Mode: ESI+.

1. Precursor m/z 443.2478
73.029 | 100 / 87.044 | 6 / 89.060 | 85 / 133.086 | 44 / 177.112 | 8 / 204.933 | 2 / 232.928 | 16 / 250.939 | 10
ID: Ion C19H39O11+, likely [M+H]+ of C19H38O11; structure open. Confidence 0.76. It comes off at 501 s.
Fragment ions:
177.112 C8H17O4+
89.060 C4H9O2+
87.044 C4H7O2+
73.029 C3H5O2+
Candidates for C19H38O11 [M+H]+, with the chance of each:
O=COCCOCCOCCOCCOCCOCCOCCOCCOCCO (in silico) 0.17
O=C(O)CCOCCOCCOCCOCCOCCOCCOCCOCCO 0.05
not listed 0.78

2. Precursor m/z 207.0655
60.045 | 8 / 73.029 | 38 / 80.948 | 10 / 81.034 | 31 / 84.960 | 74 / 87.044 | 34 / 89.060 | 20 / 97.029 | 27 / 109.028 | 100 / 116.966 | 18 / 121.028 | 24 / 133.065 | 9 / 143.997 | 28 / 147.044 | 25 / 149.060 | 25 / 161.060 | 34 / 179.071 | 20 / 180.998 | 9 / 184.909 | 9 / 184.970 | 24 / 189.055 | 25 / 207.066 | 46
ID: Ion C11H11O4+, likely [M+H]+ of C11H10O4; structure open. Confidence 0.80. It comes off at 548 s.
Fragment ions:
207.066 C11H11O4+ (precursor)
189.055 C11H9O3+ (H2O lost)
179.071 C10H11O3+ (CO lost)
161.060 C10H9O2+ (CH2O2 lost)
149.060 C9H9O2+ (C2H2O2 lost)
147.044 C9H7O2+ (C2H4O2 lost)
133.065 C9H9O+ (C2H2O3 lost)
121.028 C7H5O2+ (C4H6O2 lost)
109.028 C6H5O2+ (C5H6O2 lost)
97.029 C5H5O2+
87.044 C4H7O2+
81.034 C5H5O+
73.029 C3H5O2+

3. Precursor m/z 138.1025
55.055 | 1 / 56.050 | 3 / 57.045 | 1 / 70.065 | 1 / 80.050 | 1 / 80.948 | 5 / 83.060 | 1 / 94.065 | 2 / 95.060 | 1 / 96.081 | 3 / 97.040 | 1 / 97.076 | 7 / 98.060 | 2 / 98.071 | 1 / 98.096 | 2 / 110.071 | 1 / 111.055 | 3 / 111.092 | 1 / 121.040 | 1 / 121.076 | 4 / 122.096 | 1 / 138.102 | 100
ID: Ion formula probably C7H12N3+. Confidence 0.80. It comes off at 472 s.
Fragment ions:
138.102 C7H12N3+ (precursor)
121.076 C7H9N2+ (NH3 lost)
111.092 C6H11N2+ (HCN lost)
110.071 C5H8N3+ (C2H4 lost)
98.096 C6H12N+ (CN2 lost)
98.071 C4H8N3+ (C3H4 lost)
97.076 C5H9N2+ (C2H3N lost)
96.081 C6H10N+ (CH2N2 lost)
95.060 C5H7N2+ (C2H5N lost)
94.065 C6H8N+ (CH4N2 lost)
83.060 C4H7N2+ (C3H5N lost)
80.050 C5H6N+ (C2H6N2 lost)
70.065 C4H8N+ (C3H4N2 lost)
57.045 C2H5N2+ (C5H7N lost)
56.050 C3H6N+ (C4H6N2 lost)
55.055 C4H7+ (C3H5N3 lost)

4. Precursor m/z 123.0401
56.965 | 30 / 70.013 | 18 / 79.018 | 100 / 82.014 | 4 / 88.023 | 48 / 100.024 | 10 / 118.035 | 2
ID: Likely magnesium adduct ion: MgC4H7N2O+. A better scan would help confirm this. Confidence 0.71. It comes off at 493 s.

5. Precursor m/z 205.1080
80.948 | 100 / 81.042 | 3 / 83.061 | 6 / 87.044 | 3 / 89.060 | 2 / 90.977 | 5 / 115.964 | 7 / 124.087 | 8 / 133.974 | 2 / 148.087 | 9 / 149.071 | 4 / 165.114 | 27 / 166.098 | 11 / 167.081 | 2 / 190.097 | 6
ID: Ion formula probably C10H13N4O+. Some main peaks are unassigned, so the spectrum may be mixed. It comes off at 479 s.

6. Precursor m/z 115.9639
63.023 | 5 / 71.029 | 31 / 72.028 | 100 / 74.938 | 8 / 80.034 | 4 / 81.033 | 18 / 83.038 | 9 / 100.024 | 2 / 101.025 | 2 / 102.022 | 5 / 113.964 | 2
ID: Likely nickel adduct ion: NiC2H4NO+. A better scan would help confirm this. Confidence 0.76. It comes off at 493 s.

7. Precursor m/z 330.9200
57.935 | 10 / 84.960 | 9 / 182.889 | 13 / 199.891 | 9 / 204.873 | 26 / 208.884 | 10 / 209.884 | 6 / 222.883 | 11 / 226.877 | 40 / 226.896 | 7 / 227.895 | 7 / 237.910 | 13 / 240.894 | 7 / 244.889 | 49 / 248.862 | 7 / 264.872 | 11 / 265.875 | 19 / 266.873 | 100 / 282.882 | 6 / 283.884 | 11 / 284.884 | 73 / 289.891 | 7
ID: Likely inorganic or metal-containing ion. Confidence 0.80. It comes off at 495 s.

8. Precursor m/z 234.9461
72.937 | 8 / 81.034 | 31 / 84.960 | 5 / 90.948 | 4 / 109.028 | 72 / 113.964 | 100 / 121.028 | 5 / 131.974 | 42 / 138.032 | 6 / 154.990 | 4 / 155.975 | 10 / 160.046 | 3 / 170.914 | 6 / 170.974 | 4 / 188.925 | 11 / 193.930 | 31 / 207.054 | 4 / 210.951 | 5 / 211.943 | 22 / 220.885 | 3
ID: Likely inorganic or metal-containing ion. A better scan would help confirm this. Confidence 0.78. It comes off at 508 s.

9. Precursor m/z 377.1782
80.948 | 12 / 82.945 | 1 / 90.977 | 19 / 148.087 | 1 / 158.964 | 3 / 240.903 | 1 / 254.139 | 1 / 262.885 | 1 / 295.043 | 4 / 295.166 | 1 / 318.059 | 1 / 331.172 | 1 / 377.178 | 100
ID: Ion formula probably C15H30NaO9+. This ion alone may not settle the call. It comes off at 492 s.

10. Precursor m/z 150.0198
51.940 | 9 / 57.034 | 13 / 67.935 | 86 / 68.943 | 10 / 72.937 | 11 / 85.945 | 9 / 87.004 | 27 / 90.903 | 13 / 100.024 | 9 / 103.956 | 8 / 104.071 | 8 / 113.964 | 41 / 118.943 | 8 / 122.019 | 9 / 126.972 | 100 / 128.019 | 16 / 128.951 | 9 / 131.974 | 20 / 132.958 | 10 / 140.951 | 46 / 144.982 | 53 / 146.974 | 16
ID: Likely inorganic or metal-containing ion. Confidence 0.80. It comes off at 500 s.

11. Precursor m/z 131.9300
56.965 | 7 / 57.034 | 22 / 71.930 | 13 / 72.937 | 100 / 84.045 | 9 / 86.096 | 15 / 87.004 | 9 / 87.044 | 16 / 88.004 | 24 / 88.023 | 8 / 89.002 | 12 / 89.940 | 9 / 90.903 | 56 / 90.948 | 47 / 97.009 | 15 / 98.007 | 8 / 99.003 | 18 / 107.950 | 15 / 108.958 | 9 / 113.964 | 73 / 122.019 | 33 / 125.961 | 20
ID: Likely iron adduct ion: FeC2H3NCl+. Confidence 0.97. It comes off at 564 s.

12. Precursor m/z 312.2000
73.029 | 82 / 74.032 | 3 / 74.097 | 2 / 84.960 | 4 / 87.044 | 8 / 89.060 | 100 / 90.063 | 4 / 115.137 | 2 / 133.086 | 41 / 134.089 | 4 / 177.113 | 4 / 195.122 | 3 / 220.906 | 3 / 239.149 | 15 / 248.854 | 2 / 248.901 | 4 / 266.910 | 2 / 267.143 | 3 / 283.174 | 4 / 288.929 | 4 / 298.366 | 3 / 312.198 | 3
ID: By mass alone: 89.060 C4H9O2+, 87.044 C4H7O2+, 73.029 C3H5O2+. It comes off at 552 s.

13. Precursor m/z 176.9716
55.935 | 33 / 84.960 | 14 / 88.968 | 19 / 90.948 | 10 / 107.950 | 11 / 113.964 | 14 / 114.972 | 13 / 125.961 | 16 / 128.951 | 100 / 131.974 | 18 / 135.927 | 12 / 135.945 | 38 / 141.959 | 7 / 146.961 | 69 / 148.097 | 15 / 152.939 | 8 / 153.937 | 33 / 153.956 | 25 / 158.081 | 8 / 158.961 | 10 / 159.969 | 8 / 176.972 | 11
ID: Likely inorganic or metal-containing ion. Confidence 0.80. It comes off at 500 s.

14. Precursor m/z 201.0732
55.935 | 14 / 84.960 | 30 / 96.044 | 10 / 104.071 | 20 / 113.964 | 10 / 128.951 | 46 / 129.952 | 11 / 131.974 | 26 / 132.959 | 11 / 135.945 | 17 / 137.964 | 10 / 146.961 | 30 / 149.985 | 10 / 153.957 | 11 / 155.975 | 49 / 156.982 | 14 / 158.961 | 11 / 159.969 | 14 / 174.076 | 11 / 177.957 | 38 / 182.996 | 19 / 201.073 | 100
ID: Likely inorganic or metal-containing ion. A better scan would help confirm this. Confidence 0.78. It comes off at 548 s.

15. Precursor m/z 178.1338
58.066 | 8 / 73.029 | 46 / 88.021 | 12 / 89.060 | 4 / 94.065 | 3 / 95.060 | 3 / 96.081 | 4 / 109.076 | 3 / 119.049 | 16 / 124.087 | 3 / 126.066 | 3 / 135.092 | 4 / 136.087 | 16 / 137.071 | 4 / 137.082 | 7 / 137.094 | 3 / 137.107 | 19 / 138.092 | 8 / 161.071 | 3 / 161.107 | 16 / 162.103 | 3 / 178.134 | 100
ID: Ion formula probably C10H16N3+. A better scan would help confirm this. It comes off at 474 s.

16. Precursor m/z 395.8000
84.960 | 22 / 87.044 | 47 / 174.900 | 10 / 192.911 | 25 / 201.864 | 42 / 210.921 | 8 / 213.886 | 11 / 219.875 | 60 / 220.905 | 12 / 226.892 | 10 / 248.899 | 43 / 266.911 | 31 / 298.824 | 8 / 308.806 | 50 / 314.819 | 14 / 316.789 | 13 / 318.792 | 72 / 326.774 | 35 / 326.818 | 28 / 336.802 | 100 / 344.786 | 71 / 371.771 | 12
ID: Likely inorganic or metal-containing ion. Confidence 0.80. It comes off at 503 s.

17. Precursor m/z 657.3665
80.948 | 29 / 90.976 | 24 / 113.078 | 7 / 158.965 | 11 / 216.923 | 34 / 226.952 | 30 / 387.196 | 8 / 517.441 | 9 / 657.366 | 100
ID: Ion formula probably C28H58NaO15+. This ion alone may not settle the call. Some main peaks are unassigned, so the spectrum may be mixed. It comes off at 482 s.

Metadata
Source given for the study: environmental samples
Instrument: Q Exactive
Preparation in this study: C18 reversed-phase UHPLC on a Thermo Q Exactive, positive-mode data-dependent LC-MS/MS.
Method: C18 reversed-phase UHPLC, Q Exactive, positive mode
Project: EMP 500 Metabolomics
Accession: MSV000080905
